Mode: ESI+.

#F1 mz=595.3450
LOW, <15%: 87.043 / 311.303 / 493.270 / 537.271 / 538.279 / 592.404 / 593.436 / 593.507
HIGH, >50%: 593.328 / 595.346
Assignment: Tentative composition C30H52NaO10+. This ion alone may not settle the call. Elutes at 7.9 min.

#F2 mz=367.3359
LOW, <15%: 81.069 [C6H9+] / 95.086 / 131.085 [C10H11+] / 133.102 [C10H13+] / 147.117 [C11H15+] / 159.117 [C12H15+] / 199.148 [C15H19+ loss of C12H24]
MID, 15-50%: 145.101 [C11H13+]
HIGH, >50%: 365.136 / 367.337 [C27H43+ precursor]
Assignment: The ion is C27H43+. Elutes at 7.9 min.

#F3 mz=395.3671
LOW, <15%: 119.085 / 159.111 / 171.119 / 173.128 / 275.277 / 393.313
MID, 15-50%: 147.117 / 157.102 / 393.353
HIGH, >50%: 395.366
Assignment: Tentative composition C29H47+. Elutes at 7.8 min.

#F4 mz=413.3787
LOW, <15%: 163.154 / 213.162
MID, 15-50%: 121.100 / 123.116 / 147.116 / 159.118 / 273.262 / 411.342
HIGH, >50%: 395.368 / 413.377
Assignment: The ion is C29H49O+. Elutes at 7.8 min.

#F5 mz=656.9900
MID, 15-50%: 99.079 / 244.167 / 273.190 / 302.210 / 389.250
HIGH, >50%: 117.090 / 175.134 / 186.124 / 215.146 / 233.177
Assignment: Formula: undetermined. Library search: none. Elutes at 7.8 min.

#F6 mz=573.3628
LOW, <15%: 167.033 [C8H7O4+] / 193.014 [C9H5O5+] / 211.019 / 573.360 [C30H53O10+ precursor]
MID, 15-50%: 165.019 [C8H5O4+] / 239.019 [C10H7O7+] / 313.090 [C14H17O8+] / 443.225 [C22H35O9+ loss of C8H18O] / 499.293 [C26H43O9+ loss of C4H10O]
HIGH, >50%: 257.029 [C10H9O8+]
Assignment: Tentative composition C30H53O10+. This scan alone may not settle the call. Elutes at 7.9 min.

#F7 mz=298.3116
LOW, <15%: 83.086 [C6H11+] / 98.100 / 116.109 / 128.105 / 169.158 / 238.247 / 257.266 / 280.162
HIGH, >50%: 256.264 [C16H34NO+ loss of C3H6] / 298.311 [C19H40NO+ precursor]
Assignment: Likely formula C19H39NO ([M+H]+, ion C19H40NO+). This scan alone may not settle the call. Elutes at 7.9 min.
Structure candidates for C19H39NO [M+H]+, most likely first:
- Palmitoylisopropylamide, CCCCCCCCCCCCCCCC(=O)NC(C)C (0.30)
- Hexadecanoic acid propylamide, CCCCCCCCCCCCCCCC(=O)NCCC (0.03)
- other (0.67)

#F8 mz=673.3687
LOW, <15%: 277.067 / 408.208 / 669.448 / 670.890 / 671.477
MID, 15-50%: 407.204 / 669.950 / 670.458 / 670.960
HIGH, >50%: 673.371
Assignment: Tentative composition C39H54NaO8+. This ion alone may not settle the call. Elutes at 7.9 min.

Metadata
Species: Homo sapiens
MS platform: maXis
Study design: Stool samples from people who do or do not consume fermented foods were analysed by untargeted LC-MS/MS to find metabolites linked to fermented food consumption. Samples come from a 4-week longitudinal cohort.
Sample metadata: material: feces
Study: Danone fermentation study
Repository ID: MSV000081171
